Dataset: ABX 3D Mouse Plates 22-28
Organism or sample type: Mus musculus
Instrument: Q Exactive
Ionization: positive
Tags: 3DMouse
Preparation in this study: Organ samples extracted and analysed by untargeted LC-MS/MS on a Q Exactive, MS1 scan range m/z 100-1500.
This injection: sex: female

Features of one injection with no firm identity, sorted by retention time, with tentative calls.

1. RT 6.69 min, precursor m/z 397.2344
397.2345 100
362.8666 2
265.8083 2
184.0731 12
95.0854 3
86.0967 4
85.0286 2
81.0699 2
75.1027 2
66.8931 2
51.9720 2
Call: Fragments with one fitting formula: 95.0854 C7H11+, 86.0967 C5H12N+, 85.0286 C4H5O2+, 81.0699 C6H9+. Formula: undetermined. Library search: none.

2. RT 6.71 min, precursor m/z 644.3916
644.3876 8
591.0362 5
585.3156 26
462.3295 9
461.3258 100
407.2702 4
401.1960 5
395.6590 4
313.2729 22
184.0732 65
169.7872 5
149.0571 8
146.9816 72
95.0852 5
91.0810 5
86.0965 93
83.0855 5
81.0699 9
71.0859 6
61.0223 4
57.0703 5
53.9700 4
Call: Ion formula C31H60NNaO9P+; adduct and structure open. Likely class: Glycerophospholipids.
Peak assignments: 644.3876: C31H60NNaO9P+ precursor; 585.3156: C28H51NaO9P+; 461.3258: C28H45O5+; 313.2729: C19H37O3+; 149.0571: C7H10NaO2+; 146.9816: C2H5NaO4P+; 95.0852: C7H11+; 86.0965: C5H12N+; 83.0855: C6H11+; 81.0699: C6H9+; 71.0859: C5H11+; 57.0703: C4H9+

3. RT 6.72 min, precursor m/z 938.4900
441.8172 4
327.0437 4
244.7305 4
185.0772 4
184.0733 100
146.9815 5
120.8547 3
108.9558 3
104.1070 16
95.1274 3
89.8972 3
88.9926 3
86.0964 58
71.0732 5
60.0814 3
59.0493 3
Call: Fragments with one fitting formula: 104.1070 C5H14NO+, 86.0964 C5H12N+. Commonly read as 104.1070 (choline), though other structures fit. Formula: undetermined. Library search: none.
